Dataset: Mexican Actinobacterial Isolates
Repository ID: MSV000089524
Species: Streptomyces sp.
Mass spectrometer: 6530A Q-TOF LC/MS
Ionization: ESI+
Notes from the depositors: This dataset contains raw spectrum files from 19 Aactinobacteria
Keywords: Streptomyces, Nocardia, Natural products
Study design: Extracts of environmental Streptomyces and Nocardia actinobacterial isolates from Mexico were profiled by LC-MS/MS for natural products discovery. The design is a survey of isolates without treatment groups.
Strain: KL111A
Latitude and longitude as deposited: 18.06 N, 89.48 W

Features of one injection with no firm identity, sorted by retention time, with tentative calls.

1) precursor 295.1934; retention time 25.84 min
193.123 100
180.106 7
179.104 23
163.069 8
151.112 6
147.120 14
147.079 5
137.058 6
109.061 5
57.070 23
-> Small ions: 57.070 C4H9+. Ranked ion formulas (unconfirmed): C17H27O4+, score 0.17; C14H31O4S+, score 0.08.

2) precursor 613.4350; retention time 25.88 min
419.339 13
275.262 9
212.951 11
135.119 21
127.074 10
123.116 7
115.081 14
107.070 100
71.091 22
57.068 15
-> Small ions: 57.068 C4H9+.

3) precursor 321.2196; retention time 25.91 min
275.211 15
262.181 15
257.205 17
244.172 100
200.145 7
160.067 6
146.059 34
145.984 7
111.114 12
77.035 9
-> Mass differences fit CH2O2 to 275.211, CH2O2 + H2O to 257.205. Ranked ion formulas (unconfirmed): C18H29N2O3+, score 0.57. Top candidate: [M+H]+ of C18H28N2O3. Assuming C18H29N2O3+: fragment formulas: 275.211 C17H27N2O+, 262.181 C16H24NO2+, 244.172 C16H22NO+, 200.145 C14H18N+, 146.059 C9H8NO+.

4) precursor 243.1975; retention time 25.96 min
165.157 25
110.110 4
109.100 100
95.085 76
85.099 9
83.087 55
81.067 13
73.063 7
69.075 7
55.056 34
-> C14H27O3+; most likely C14H26O3 as [M+H]+. No structure assigned. (p = 0.86).
Annotated peaks: m/z 109.100 C8H13+; m/z 95.085 C7H11+; m/z 73.063 C4H9O+; m/z 55.056 C4H7+

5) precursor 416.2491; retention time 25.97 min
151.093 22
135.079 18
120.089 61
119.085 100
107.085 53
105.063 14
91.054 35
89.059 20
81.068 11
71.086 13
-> Small ions: 89.059 C4H9O2+, 71.086 C5H11+.

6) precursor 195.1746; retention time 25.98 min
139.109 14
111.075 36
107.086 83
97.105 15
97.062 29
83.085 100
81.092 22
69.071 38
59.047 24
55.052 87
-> C13H23O+; most likely C13H22O as [M+H]+. No structure assigned. Much of the strong signal is not assigned to this ion.

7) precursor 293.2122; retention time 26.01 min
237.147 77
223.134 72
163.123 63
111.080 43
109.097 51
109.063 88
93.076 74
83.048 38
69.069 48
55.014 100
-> Ion formula C18H29O3+; adduct and structure open. This scan alone may not settle the call. Much of the strong signal is not assigned to this ion.

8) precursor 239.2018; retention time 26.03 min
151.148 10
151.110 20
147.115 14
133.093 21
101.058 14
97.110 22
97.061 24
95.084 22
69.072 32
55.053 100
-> C15H27O2+; most likely C15H26O2 as [M+H]+. No structure assigned. (p = 0.80).
Annotated peaks: m/z 151.148 C11H19+ (C4H8O2 lost); m/z 151.110 C10H15O+ (C5H12O lost); m/z 101.058 C5H9O2+; m/z 95.084 C7H11+; m/z 69.072 C5H9+; m/z 55.053 C4H7+
Structure candidates for C15H26O2 [M+H]+, most likely first: 1-oxacyclohexadec-9-en-2-one, O=C1CCCCCCC=CCCCCCCO1 34%; 1-oxacyclohexadec-5-en-2-one, O=C1CCC=CCCCCCCCCCCO1 11%; other 55%

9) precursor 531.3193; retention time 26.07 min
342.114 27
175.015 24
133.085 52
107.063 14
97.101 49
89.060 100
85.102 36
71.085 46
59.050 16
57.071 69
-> Tentatively CCCCCCCCCCCCOCCOCCOCCOCCOCCOCCOS(=O)(=O)O or a related isomer (C24H50O10S, [M+H]+). (p = 0.69).
Annotated peaks: m/z 133.085 C6H13O3+; m/z 97.101 C7H13+; m/z 89.060 C4H9O2+; m/z 85.102 C6H13+; m/z 71.085 C5H11+; m/z 59.050 C3H7O+; m/z 57.071 C4H9+
Structure candidates for C24H50O10S [M+H]+, most likely first: CCCCCCCCCCCCOCCOCCOCCOCCOCCOCCOS(=O)(=O)O 69%; other 31%

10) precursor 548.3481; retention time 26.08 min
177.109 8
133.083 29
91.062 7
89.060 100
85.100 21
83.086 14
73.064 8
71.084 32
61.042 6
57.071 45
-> Tentatively CCCCCCCCCCCCOCCOCCOCCOCCOCCOCCOS(=O)(=O)O or a related isomer (C24H50O10S, [M+NH4]+). Class: Organic sulfuric acids and derivatives. (p = 0.55).
Annotated peaks: m/z 89.060 C4H9O2+; m/z 85.100 C6H13+; m/z 83.086 C6H11+; m/z 73.064 C4H9O+; m/z 71.084 C5H11+; m/z 57.071 C4H9+
Structure candidates for C24H50O10S [M+NH4]+, most likely first: CCCCCCCCCCCCOCCOCCOCCOCCOCCOCCOS(=O)(=O)O 55%; other 45%

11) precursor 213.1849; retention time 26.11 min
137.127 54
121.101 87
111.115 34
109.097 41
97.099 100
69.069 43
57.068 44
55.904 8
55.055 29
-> Tentative composition C13H25O2+. Much of the strong signal is not assigned to this ion.

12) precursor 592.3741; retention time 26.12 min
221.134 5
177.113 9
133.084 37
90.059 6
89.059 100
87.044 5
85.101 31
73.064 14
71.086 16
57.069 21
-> Tentatively CCCCCCCCCCCCOCCOCCOCCOCCOCCOCCOCCOS(=O)(=O)O or a related isomer (C26H54O11S, [M+NH4]+). Class: Organic sulfuric acids and derivatives. (p = 0.62).
Annotated peaks: m/z 177.113 C8H17O4+; m/z 133.084 C6H13O3+; m/z 89.059 C4H9O2+; m/z 87.044 C4H7O2+; m/z 85.101 C6H13+; m/z 73.064 C4H9O+; m/z 71.086 C5H11+; m/z 57.069 C4H9+
Structure candidates for C26H54O11S [M+NH4]+, most likely first: CCCCCCCCCCCCOCCOCCOCCOCCOCCOCCOCCOS(=O)(=O)O 62%; other 38%

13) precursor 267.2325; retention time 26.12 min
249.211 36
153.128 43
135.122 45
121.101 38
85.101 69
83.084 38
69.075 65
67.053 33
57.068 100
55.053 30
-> Tentative composition C17H31O2+. (p = 0.79).
Annotated peaks: m/z 153.128 C10H17O+; m/z 121.101 C9H13+; m/z 85.101 C6H13+; m/z 83.084 C6H11+; m/z 67.053 C5H7+; m/z 57.068 C4H9+; m/z 55.053 C4H7+

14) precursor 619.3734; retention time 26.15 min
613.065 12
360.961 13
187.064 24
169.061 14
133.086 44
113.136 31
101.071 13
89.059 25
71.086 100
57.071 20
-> Small ions: 101.071 C4H9N2O+, 89.059 C4H9O2+, 71.086 C5H11+, 57.071 C4H9+.

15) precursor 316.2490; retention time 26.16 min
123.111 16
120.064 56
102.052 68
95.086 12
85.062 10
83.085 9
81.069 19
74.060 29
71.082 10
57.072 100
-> Small ions: 120.064 C4H10NO3+, 95.086 C7H11+, 83.085 C6H11+, 74.060 C3H8NO+.

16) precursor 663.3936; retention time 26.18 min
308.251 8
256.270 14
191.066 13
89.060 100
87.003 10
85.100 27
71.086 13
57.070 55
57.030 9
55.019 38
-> Small ions: 89.060 C4H9O2+, 85.100 C6H13+, 71.086 C5H11+, 57.070 C4H9+, 55.019 C3H3O+.

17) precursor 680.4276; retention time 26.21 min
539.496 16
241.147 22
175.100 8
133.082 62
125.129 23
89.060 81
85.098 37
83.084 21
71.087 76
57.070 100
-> Small ions: 89.060 C4H9O2+, 83.084 C6H11+, 57.070 C4H9+.

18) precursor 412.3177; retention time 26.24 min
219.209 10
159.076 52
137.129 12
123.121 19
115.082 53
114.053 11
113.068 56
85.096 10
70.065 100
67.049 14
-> Ion formula C22H42N3O4+; adduct and structure open.

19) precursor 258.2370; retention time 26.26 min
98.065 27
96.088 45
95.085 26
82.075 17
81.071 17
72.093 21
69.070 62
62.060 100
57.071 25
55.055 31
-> Small ions: 57.071 C4H9+, 55.055 C4H7+.

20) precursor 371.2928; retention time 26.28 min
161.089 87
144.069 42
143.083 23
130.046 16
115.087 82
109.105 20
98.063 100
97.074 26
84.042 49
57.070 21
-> C20H39N2O4+; most likely C20H38N2O4 as [M+H]+. No structure assigned.

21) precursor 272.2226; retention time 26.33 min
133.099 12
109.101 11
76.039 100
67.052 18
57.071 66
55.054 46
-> Tentatively Gly-C13:0, CCCCCCCCCCCCC(=O)NCC(=O)O or a related isomer (C15H29NO3, [M+H]+). Class: Carboxylic acids and derivatives. (p = 0.63).
Annotated peaks: m/z 109.101 C8H13+; m/z 76.039 C2H6NO2+; m/z 57.071 C4H9+; m/z 55.054 C4H7+
Structure candidates for C15H29NO3 [M+H]+, most likely first: Gly-C13:0, CCCCCCCCCCCCC(=O)NCC(=O)O 49%; other 51%

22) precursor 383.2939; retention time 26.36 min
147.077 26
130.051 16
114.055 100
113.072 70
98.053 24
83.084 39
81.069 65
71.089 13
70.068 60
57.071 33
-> Tentative composition C21H39N2O4+. Another ion of the same compound would help confirm this. (p = 0.58).
Annotated peaks: m/z 147.077 C5H11N2O3+; m/z 130.051 C5H8NO3+; m/z 114.055 C5H8NO2+; m/z 113.072 C5H9N2O+; m/z 83.084 C6H11+; m/z 81.069 C6H9+; m/z 57.071 C4H9+

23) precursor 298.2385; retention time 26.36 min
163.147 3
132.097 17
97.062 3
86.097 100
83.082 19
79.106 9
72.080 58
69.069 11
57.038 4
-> C17H32NO3+; most likely C17H31NO3 as [M+H]+. No structure assigned. Class: Carboxylic acids and derivatives. (p = 0.89).
Annotated peaks: m/z 86.097 C5H12N+; m/z 72.080 C4H10N+; m/z 69.069 C5H9+

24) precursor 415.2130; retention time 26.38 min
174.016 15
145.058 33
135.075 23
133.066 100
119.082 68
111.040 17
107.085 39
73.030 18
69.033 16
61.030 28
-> Tentative composition C24H31O6+. Much of the strong signal is not assigned to this ion.

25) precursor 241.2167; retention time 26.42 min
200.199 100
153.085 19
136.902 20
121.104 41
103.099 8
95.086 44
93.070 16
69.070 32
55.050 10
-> Ion formula C15H29O2+; adduct and structure open. Much of the strong signal is not assigned to this ion.

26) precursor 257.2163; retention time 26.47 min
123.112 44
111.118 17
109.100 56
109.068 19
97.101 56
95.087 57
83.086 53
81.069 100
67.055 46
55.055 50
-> Small ions: 55.055 C4H7+.

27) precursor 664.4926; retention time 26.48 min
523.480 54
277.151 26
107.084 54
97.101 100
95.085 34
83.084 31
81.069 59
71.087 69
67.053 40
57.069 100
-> Tentative composition C35H71NO8P+. Class: Glycerophospholipids. (p = 0.58).
Annotated peaks: m/z 107.084 C8H11+; m/z 97.101 C7H13+; m/z 95.085 C7H11+; m/z 83.084 C6H11+; m/z 81.069 C6H9+; m/z 71.087 C5H11+; m/z 67.053 C5H7+; m/z 57.069 C4H9+

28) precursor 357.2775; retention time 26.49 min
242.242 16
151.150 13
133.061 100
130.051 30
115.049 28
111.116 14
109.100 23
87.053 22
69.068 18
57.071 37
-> C19H37N2O4+; most likely C19H36N2O4 as [M+H]+. No structure assigned. Class: Carboxylic acids and derivatives. (p = 0.81).
Annotated peaks: m/z 151.150 C11H19+; m/z 133.061 C4H9N2O3+; m/z 115.049 C4H7N2O2+; m/z 111.116 C8H15+; m/z 109.100 C8H13+; m/z 87.053 C3H7N2O+; m/z 69.068 C5H9+; m/z 57.071 C4H9+

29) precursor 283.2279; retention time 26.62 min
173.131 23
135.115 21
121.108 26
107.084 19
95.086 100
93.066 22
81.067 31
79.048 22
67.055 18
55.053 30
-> Tentative composition C17H31O3+. (p = 0.80).
Annotated peaks: m/z 135.115 C10H15+; m/z 107.084 C8H11+; m/z 95.086 C7H11+; m/z 67.055 C5H7+; m/z 55.053 C4H7+

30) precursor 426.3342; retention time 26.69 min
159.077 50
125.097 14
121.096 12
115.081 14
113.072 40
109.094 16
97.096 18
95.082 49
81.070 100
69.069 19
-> Tentatively the lipid FA 17:1 amide of citrulline (C23H43N3O4, [M+H]+). (p = 0.66).
Annotated peaks: m/z 159.077 C6H11N2O3+; m/z 125.097 C8H13O+; m/z 121.096 C4H13N2O2+; m/z 113.072 C5H9N2O+; m/z 81.070 C6H9+; m/z 69.069 C5H9+

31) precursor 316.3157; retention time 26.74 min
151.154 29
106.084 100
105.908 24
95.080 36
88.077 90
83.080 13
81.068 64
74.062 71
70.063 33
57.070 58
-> Small ions: 88.077 C4H10NO+, 74.062 C3H8NO+, 70.063 C4H8N+, 57.070 C4H9+.

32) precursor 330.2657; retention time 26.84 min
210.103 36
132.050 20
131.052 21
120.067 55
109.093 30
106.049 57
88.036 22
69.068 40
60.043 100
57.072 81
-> C18H36NO4+; most likely C18H35NO4 as [M+H]+. No structure assigned. Class: Carboxylic acids and derivatives. (p = 0.90).
Annotated peaks: m/z 120.067 C4H10NO3+; m/z 106.049 C3H8NO3+; m/z 69.068 C5H9+; m/z 60.043 C2H6NO+; m/z 57.072 C4H9+
Structure candidates for C18H35NO4 [M+H]+, most likely first: Ser-C15:0, CCCCCCCCCCCCCCC(=O)NC(CO)C(=O)O (in silico) 4%; other 96%

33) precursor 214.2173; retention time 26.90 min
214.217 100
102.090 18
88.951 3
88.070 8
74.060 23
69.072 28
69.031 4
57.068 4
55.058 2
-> C13H28NO+; most likely C13H27NO as [M+H]+. No structure assigned. (p = 0.89).
Annotated peaks: m/z 214.217 precursor; m/z 102.090 C5H12NO+; m/z 74.060 C3H8NO+; m/z 69.031 C4H5O+; m/z 57.068 C4H9+
Structure candidates for C13H27NO [M+H]+, most likely first: Tridecanamide, CCCCCCCCCCCCC(N)=O 46%; other 54%

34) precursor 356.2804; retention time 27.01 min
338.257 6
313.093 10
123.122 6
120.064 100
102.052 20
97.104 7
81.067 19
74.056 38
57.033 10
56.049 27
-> Tentative composition C20H38NO4+. This scan alone may not settle the call. (p = 0.84).
Annotated peaks: m/z 120.064 C4H10NO3+; m/z 57.033 C3H5O+; m/z 56.049 C3H6N+
